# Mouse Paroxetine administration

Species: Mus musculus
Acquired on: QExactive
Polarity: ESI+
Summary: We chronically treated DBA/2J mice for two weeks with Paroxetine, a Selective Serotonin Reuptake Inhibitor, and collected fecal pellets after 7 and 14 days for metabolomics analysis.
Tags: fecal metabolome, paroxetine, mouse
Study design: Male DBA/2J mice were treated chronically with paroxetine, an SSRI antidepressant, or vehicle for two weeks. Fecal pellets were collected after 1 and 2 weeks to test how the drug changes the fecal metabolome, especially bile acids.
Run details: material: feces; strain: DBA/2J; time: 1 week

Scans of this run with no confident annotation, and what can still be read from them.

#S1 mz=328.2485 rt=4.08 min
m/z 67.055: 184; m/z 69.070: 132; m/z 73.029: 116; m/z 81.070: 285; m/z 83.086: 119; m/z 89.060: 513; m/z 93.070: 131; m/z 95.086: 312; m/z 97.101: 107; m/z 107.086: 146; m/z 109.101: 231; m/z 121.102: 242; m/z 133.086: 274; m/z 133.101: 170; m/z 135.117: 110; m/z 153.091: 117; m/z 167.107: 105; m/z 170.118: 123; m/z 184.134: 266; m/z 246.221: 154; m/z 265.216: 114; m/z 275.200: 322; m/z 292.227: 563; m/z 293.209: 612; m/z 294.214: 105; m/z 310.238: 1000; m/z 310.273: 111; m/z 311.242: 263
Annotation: Ion C18H34NO4+, likely [M+H]+ of C18H33NO4; structure open. Estimated probability 0.85.
Ranked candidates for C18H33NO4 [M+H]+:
0.17 10-nitrooleic acid, CCCCCCCCC(=CCCCCCCCC(=O)O)[N+](=O)[O-]
0.83 something else

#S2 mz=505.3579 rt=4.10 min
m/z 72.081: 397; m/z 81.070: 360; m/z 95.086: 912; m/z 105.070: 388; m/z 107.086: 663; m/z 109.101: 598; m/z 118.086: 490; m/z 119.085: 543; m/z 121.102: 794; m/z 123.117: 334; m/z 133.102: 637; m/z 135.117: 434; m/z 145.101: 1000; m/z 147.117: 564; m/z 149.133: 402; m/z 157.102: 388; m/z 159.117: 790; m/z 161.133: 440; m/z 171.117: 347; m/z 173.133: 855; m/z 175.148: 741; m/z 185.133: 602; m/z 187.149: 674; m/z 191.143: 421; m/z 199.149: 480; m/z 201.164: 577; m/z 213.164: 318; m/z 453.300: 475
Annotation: By mass alone: 173.133 C13H17+, 159.117 C12H15+, 145.101 C11H13+, 133.102 C10H13+, 121.102 C9H13+, 109.101 C8H13+, 107.086 C8H11+, 95.086 C7H11+.

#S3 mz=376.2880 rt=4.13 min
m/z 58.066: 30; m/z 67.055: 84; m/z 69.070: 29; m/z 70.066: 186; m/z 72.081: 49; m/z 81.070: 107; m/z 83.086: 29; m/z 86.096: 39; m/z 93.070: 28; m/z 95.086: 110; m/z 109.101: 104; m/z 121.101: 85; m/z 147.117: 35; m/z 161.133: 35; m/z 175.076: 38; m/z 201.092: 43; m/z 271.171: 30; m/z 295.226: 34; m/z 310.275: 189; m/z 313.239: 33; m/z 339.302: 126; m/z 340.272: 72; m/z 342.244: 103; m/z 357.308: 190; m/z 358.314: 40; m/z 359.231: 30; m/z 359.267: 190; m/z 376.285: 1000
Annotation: By mass alone: 121.101 C9H13+, 109.101 C8H13+, 95.086 C7H11+, 86.096 C5H12N+, 81.070 C6H9+, 72.081 C4H10N+, 70.066 C4H8N+, 67.055 C5H7+.

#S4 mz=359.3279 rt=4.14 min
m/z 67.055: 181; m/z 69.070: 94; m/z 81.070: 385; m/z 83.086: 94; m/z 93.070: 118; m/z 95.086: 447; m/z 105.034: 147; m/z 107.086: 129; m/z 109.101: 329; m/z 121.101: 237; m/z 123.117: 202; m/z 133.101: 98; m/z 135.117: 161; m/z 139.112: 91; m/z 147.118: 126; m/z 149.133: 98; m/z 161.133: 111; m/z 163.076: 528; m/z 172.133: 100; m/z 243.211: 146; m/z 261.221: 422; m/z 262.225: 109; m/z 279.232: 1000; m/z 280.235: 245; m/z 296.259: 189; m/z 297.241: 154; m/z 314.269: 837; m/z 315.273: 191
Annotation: By mass alone: 135.117 C10H15+, 123.117 C9H15+, 121.101 C9H13+, 109.101 C8H13+, 107.086 C8H11+, 95.086 C7H11+, 81.070 C6H9+, 67.055 C5H7+.

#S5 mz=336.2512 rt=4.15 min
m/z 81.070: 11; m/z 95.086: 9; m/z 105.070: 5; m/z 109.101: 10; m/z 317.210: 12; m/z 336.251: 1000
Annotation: The ion is C18H35NNaO3+. Another ion of the same compound would help confirm this. Estimated probability 0.98.

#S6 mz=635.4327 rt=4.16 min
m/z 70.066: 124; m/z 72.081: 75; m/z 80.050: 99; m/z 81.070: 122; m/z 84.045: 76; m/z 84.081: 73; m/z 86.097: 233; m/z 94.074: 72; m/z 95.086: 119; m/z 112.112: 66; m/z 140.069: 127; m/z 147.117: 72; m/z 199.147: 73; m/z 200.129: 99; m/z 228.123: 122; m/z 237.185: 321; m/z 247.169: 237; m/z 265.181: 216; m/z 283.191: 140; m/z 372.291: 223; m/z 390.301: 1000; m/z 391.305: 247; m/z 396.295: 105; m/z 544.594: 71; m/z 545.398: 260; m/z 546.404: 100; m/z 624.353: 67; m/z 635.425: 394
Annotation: By mass alone: 95.086 C7H11+, 86.097 C5H12N+, 84.081 C5H10N+, 84.045 C4H6NO+, 81.070 C6H9+, 80.050 C5H6N+, 72.081 C4H10N+, 70.066 C4H8N+.

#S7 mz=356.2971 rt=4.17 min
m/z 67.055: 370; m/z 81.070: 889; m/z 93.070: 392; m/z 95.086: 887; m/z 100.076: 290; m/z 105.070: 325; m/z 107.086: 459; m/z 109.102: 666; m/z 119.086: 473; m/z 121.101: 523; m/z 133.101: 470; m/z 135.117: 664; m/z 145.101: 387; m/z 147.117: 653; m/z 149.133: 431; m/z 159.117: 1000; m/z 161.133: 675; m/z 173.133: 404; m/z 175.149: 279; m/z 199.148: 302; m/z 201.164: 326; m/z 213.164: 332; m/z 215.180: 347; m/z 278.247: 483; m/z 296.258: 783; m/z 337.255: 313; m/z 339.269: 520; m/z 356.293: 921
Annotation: Ion C24H38NO+, likely [M+H-2H2O]+ of C24H41NO3; structure open. Likely class: Steroids and steroid derivatives. Estimated probability 0.78.
Ranked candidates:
0.08 CC(CCC(N)=O)C1CCC2C3CC(O)C4CC(O)CCC4(C)C3CCC12C as [M+H-2H2O]+ (in silico)
0.04 CC(CCC(N)=O)C1CCC2C3C(O)CC4CC(O)CCC4(C)C3CCC12C as [M+H-2H2O]+
0.03 CC(CCC(N)=O)C1CCC2C3CC=C4CC(O)CCC4(C)C3CCC12C as [M+H-H2O]+
0.85 something else

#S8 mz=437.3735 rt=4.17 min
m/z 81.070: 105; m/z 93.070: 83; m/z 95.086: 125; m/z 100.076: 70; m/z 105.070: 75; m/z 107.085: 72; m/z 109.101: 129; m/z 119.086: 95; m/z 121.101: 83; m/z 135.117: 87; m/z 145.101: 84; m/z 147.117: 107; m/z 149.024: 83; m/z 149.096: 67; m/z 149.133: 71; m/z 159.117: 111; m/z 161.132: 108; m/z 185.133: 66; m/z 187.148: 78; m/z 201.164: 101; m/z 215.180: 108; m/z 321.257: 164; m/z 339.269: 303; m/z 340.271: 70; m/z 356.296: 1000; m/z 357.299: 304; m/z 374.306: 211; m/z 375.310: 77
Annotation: Likely CC(CCC(=O)N(C)C)C1CCC2C3CCC4CC(O)CCC4(C)C3CC(O)C12C or a close isomer (C26H45NO3, [M+NH4]+). Likely class: Steroids and steroid derivatives. Estimated probability 0.77.
Ranked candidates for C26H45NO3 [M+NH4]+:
0.35 CC(CCC(=O)N(C)C)C1CCC2C3CCC4CC(O)CCC4(C)C3CC(O)C12C
0.65 something else

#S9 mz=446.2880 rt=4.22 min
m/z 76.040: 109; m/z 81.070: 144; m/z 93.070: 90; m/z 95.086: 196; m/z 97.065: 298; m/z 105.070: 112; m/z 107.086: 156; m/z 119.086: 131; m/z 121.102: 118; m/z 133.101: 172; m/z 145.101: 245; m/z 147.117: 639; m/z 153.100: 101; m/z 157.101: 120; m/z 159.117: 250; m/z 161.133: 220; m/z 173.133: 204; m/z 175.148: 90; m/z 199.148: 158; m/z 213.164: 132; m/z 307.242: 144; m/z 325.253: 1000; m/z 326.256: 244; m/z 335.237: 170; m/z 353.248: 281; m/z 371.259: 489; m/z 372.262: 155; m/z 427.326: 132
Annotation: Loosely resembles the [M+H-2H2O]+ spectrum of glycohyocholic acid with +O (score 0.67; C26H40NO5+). Candidate ion formulas, none certain: C26H40NO5+ (87% of fragment height); C24H41NNaO5+ (87% of fragment height). The first would be C26H39NO5 as [M+H]+. By mass alone: 173.133 C13H17+, 161.133 C12H17+, 159.117 C12H15+, 147.117 C11H15+, 145.101 C11H13+, 133.101 C10H13+, 97.065 C6H9O+, 95.086 C7H11+.

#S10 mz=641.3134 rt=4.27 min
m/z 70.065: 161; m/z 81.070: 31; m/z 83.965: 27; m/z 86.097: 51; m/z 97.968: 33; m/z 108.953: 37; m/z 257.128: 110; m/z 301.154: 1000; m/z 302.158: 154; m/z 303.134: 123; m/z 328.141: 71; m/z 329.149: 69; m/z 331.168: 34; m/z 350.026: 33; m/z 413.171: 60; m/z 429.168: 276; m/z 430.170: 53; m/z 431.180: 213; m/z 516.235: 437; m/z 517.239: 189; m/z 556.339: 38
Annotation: By mass alone: 86.097 C5H12N+, 70.065 C4H8N+.

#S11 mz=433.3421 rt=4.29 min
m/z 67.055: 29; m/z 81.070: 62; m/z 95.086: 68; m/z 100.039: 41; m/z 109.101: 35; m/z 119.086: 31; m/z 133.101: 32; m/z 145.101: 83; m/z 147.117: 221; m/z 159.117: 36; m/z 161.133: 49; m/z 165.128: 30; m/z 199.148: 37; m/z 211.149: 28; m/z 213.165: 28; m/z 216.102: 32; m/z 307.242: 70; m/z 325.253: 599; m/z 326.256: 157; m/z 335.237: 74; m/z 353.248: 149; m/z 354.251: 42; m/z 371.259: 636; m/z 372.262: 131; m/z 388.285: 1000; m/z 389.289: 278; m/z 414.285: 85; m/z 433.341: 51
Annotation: Ion formula probably C26H45N2O3+. Estimated probability 0.77.

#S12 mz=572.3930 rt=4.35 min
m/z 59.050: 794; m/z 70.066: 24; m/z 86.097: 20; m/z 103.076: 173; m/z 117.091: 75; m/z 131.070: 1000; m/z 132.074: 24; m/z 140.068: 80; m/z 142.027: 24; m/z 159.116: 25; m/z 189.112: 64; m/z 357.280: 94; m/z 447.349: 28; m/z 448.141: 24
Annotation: Candidate ion formulas, none certain: C34H54NO6+ (82% of fragment height). By mass alone: 131.070 C6H11O3+, 117.091 C6H13O2+, 103.076 C5H11O2+, 59.050 C3H7O+.

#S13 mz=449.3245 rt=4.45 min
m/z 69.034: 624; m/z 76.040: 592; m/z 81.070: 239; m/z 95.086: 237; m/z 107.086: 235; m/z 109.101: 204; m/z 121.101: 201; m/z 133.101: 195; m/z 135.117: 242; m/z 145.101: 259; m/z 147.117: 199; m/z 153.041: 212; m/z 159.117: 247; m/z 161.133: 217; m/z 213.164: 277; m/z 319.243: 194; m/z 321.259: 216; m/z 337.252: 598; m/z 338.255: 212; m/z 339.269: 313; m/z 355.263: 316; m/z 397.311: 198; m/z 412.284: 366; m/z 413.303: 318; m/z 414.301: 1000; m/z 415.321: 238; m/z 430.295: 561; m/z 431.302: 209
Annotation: Precursor loses 2 H2O to 413.303. By mass alone: 159.117 C12H15+, 145.101 C11H13+, 135.117 C10H15+, 107.086 C8H11+, 95.086 C7H11+, 81.070 C6H9+, 76.040 C2H6NO2+, 69.034 C4H5O+.

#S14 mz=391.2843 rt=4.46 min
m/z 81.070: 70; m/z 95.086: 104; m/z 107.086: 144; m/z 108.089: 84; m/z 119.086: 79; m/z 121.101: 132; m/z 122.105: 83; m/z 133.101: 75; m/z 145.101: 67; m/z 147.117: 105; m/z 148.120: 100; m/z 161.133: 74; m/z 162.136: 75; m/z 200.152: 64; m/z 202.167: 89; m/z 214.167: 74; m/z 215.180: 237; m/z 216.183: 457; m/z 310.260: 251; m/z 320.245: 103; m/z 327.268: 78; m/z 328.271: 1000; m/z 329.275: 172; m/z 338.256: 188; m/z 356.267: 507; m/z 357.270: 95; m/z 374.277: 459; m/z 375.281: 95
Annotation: The ion is C24H39O4+. A better scan would help confirm this. Some main peaks are unassigned, so the spectrum may be mixed.

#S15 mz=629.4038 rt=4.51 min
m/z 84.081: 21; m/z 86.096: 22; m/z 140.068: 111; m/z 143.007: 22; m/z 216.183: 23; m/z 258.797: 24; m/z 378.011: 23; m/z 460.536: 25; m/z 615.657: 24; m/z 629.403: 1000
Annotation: By mass alone: 86.096 C5H12N+, 84.081 C5H10N+.

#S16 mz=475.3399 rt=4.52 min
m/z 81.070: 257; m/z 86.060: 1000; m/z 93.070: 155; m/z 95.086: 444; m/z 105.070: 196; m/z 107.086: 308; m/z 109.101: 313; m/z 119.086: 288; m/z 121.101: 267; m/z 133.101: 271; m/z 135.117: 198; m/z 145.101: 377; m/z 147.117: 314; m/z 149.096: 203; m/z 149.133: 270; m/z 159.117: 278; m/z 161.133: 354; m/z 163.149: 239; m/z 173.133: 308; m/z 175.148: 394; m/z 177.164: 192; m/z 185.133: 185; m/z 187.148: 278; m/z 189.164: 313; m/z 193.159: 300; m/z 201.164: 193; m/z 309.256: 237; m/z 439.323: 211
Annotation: Ion C29H47O5+, likely [M+H]+ of C29H46O5; structure open. Likely class: Prenol lipids. Estimated probability 0.89.

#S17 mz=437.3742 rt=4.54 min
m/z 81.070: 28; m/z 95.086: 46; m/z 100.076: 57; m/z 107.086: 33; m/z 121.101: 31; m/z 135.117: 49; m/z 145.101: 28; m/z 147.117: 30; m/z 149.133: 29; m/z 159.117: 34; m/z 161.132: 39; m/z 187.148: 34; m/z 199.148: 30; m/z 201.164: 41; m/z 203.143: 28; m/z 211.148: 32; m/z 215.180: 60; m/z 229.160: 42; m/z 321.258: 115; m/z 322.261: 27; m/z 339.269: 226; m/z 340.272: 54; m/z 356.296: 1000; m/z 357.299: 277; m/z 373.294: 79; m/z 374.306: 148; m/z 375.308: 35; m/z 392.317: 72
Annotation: Likely CC(CCC(=O)N(C)C)C1CCC2C3CCC4CC(O)CCC4(C)C3CC(O)C12C or a close isomer (C26H45NO3, [M+NH4]+). Likely class: Steroids and steroid derivatives. Estimated probability 0.79.
Ranked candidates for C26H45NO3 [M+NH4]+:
0.36 CC(CCC(=O)N(C)C)C1CCC2C3CCC4CC(O)CCC4(C)C3CC(O)C12C
0.64 something else

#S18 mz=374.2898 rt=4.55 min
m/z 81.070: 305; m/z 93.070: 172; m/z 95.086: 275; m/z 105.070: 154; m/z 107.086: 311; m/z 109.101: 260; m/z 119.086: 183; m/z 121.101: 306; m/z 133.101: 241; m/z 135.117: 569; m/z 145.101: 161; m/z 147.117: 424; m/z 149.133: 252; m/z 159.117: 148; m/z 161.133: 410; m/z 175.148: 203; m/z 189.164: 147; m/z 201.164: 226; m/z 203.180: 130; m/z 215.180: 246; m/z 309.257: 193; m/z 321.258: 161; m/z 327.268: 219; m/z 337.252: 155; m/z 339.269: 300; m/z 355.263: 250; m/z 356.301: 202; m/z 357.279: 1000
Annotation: Ion formula probably C20H40NO5+. Estimated probability 0.80.

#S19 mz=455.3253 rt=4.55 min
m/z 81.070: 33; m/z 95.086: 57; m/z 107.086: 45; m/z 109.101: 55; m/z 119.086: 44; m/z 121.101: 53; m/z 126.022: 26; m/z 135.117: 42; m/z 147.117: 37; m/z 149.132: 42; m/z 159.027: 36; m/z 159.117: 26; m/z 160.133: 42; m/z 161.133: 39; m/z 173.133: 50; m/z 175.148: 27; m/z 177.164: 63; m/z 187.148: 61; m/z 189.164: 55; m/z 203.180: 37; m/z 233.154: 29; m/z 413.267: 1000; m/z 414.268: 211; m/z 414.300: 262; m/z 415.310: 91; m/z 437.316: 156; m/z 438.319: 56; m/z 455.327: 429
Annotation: Precursor loses H2O to 437.316. By mass alone: 173.133 C13H17+, 121.101 C9H13+, 109.101 C8H13+, 95.086 C7H11+.
